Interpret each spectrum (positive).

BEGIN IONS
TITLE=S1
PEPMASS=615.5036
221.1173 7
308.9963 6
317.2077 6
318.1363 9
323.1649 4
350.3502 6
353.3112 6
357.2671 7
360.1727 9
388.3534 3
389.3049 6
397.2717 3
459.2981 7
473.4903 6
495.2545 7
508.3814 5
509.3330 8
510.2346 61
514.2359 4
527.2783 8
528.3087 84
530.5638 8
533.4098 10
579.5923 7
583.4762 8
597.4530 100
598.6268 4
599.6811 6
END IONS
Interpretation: Tentative composition C36H68N2NaO4+. Another ion of the same compound would help confirm this. Some main peaks are unassigned, so the spectrum may be mixed. Observed at 757 s.

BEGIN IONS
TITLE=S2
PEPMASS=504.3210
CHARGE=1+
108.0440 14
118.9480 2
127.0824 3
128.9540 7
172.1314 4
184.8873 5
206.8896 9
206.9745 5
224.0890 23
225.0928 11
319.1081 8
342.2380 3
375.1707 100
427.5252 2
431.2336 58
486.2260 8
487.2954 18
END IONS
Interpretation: [M+NH4]+ of C29H43O4P; best candidate, uncertain: CC(C)(C)c1cc2c(c(C(C)(C)C)c1)OP(=O)(O)Oc1c(cc(C(C)(C)C)cc1C(C)(C)C)C2. This scan alone may not settle the call. Observed at 790 s.
Structure candidates for C29H43O4P [M+NH4]+, most likely first: CC(C)(C)c1cc2c(c(C(C)(C)C)c1)OP(=O)(O)Oc1c(cc(C(C)(C)C)cc1C(C)(C)C)C2 57% | other 43%
Fragment ions: 319.1081: C17H20O4P+ | 375.1707: C21H28O4P+ | 431.2336: C25H36O4P+ loss of C4H11N | 487.2954: C29H44O4P+ loss of NH3

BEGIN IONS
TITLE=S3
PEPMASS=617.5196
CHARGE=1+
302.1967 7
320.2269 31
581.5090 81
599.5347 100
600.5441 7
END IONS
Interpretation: Reads as inorganic or metal-containing ion. Observed at 753 s.

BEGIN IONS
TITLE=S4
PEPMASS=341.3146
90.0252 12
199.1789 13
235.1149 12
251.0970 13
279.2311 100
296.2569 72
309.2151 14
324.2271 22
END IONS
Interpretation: Tentative composition C20H41N2O2+. This scan alone may not settle the call. Observed at 753 s.

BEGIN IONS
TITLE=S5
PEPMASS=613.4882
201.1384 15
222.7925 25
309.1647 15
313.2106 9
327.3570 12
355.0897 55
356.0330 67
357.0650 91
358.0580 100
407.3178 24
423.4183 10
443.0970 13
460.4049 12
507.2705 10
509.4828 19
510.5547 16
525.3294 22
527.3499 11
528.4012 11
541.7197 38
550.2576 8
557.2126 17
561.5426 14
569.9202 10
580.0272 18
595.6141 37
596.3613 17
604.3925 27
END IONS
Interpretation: Ion formula C36H66N2NaO4+; adduct and structure open. Another ion of the same compound would help confirm this. Some main peaks are unassigned, so the spectrum may be mixed. Observed at 778 s.

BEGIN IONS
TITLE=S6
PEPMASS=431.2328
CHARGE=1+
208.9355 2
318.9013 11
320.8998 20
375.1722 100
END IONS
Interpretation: Precursor loses C4H8 to 375.1722. Formula candidates: C25H36O4P+ 0.14. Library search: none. Observed at 801 s.

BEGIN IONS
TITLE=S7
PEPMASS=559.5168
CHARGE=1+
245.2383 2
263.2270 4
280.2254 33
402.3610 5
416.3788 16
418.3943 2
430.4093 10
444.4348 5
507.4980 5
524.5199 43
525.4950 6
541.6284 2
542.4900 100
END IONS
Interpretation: Tentative composition C36H67N2O2+. Observed at 754 s.
Fragment ions: 280.2254: C17H30NO2+ | 542.4900: C36H64NO2+ loss of NH3

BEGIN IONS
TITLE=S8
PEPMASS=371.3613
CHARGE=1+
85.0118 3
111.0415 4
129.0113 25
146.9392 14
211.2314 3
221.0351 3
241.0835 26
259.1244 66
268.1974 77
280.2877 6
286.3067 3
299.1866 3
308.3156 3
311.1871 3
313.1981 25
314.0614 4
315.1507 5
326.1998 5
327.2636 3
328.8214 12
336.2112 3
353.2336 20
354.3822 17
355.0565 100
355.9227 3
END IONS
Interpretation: Tentative composition C22H47N2O2+. This scan alone may not settle the call. Some main peaks are unassigned, so the spectrum may be mixed. Observed at 755 s.

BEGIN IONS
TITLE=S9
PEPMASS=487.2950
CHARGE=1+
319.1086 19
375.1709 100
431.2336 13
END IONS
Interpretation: [M+H]+ of C29H43O4P; best candidate, uncertain: CC(C)(C)c1cc2c(c(C(C)(C)C)c1)OP(=O)(O)Oc1c(cc(C(C)(C)C)cc1C(C)(C)C)C2. Class: Organic phosphoric acids and derivatives. Observed at 796 s.
Structure candidates for C29H43O4P [M+H]+, most likely first: CC(C)(C)c1cc2c(c(C(C)(C)C)c1)OP(=O)(O)Oc1c(cc(C(C)(C)C)cc1C(C)(C)C)C2 54% | CC(C)(C)c1ccc2c(C(C)(C)C)c1Cc1c(C(C)(C)C)ccc(c1C(C)(C)C)OP(=O)(O)O2 4% | COP1(=O)Oc2c(cc(C(C)(C)C)cc2C(C)(C)C)-c2cc(C(C)(C)C)cc(C(C)(C)C)c2O1 4% | CC(C)(C)c1cc2c(c(C(C)(C)C)c1)Cc1c(cc(C(C)(C)C)cc1C(C)(C)C)OP(=O)(O)O2 4% | other 34%
Fragment ions: 319.1086: C17H20O4P+ | 375.1709: C21H28O4P+ | 431.2336: C25H36O4P+ loss of C4H8

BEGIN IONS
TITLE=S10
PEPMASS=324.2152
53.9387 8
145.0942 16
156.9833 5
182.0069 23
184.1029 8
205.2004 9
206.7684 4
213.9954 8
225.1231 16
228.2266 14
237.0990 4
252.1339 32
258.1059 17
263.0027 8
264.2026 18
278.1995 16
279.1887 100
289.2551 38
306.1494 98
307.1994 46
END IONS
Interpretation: Tentative composition C18H30NO4+. Some main peaks are unassigned, so the spectrum may be mixed. Observed at 784 s.

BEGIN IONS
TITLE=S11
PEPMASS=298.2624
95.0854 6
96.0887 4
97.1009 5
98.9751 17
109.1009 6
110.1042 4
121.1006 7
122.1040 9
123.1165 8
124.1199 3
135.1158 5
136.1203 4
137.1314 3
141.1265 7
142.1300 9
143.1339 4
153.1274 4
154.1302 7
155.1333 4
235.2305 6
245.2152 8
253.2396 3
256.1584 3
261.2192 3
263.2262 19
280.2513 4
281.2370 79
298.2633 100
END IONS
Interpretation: Precursor loses NH3 to 281.2370, H2O + NH3 to 263.2262. By mass alone: 97.1009 C7H13+, 95.0854 C7H11+. Formula: undetermined. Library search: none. Observed at 778 s.

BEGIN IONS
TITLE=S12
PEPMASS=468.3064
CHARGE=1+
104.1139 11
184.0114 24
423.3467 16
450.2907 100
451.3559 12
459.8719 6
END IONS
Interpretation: Ion formula C22H47NO7P+; adduct and structure open. This scan alone may not settle the call. Observed at 780 s.

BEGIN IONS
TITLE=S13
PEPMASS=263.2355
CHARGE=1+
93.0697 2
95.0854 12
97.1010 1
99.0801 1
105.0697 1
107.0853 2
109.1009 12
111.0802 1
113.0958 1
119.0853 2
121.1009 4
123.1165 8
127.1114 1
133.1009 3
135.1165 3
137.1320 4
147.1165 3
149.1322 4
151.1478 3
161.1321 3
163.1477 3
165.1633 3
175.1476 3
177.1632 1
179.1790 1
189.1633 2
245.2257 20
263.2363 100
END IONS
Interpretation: Ion formula C18H31O+; adduct and structure open. Observed at 766 s.
Fragment ions: 93.0697: C7H9+ | 95.0854: C7H11+ | 97.1010: C7H13+ | 99.0801: C6H11O+ | 105.0697: C8H9+ | 107.0853: C8H11+ | 109.1009: C8H13+ | 111.0802: C7H11O+ | 113.0958: C7H13O+ | 119.0853: C9H11+ | 121.1009: C9H13+ | 123.1165: C9H15+ | 127.1114: C8H15O+ | 133.1009: C10H13+ | 135.1165: C10H15+ | 137.1320: C10H17+ | 147.1165: C11H15+ | 149.1322: C11H17+ | 151.1478: C11H19+ | 161.1321: C12H17+ | 163.1477: C12H19+ | 165.1633: C12H21+ loss of C6H10O | 175.1476: C13H19+ loss of C5H12O | 177.1632: C13H21+ loss of C5H10O | 179.1790: C13H23+ loss of C5H8O | 189.1633: C14H21+ loss of C4H10O | 245.2257: C18H29+ loss of H2O | 263.2363: C18H31O+ precursor

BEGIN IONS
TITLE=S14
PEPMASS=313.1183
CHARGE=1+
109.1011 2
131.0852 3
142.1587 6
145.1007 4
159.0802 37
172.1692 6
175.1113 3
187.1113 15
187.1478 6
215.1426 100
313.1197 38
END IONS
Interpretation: Precursor loses H3PO4 to 215.1426. Formula candidates: C15H22O5P+ 0.51. The first would be C15H21O5P as [M+H]+. Assuming C15H22O5P+: assigned ions: 215.1426 C15H19O+, 187.1478 C14H19+, 187.1113 C13H15O+, 159.0802 C11H11O+. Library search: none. Observed at 769 s.

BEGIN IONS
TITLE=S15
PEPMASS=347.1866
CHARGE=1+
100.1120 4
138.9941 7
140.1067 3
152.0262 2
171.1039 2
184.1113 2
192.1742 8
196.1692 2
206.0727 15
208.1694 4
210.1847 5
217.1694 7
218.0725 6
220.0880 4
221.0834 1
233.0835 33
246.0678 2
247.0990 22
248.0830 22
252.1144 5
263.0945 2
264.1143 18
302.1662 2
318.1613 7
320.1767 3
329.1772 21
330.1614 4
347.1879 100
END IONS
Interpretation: Likely formula C20H27ClN2O ([M+H]+, ion C20H28ClN2O+). Observed at 781 s.
Fragment ions: 100.1120: C6H14N+ | 138.9941: C7H4ClO+ | 140.1067: C8H14NO+ | 152.0262: C8H7ClN+ | 184.1113: C13H14N+ | 192.1742: C13H22N+ | 196.1692: C12H22NO+ | 206.0727: C12H13ClN+ | 208.1694: C13H22NO+ | 210.1847: C13H24NO+ | 217.1694: C14H21N2+ | 218.0725: C13H13ClN+ | 220.0880: C13H15ClN+ | 233.0835: C13H14ClN2+ | 246.0678: C14H13ClNO+ | 247.0990: C14H16ClN2+ | 248.0830: C14H15ClNO+ loss of C6H13N | 252.1144: C14H19ClNO+ loss of C6H9N | 263.0945: C14H16ClN2O+ loss of C6H12 | 264.1143: C15H19ClNO+ loss of C5H9N | 302.1662: C19H25ClN+ loss of CH3NO | 318.1613: C19H25ClNO+ loss of CH3N | 320.1767: C19H27ClNO+ loss of HCN | 329.1772: C20H26ClN2+ loss of H2O | 330.1614: C20H25ClNO+ loss of NH3 | 347.1879: C20H28ClN2O+ precursor

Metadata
Species: Mus musculus
Mass spectrometer: LTQ Orbitrap Velos
Extract: MPLEx chloroform/methanol, lipid phase
Treatment: West Nile virus E218A mutant
Material: brain cortex
Method: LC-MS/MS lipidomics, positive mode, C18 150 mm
Time: 6 days
Strain: C57BL/6J
Data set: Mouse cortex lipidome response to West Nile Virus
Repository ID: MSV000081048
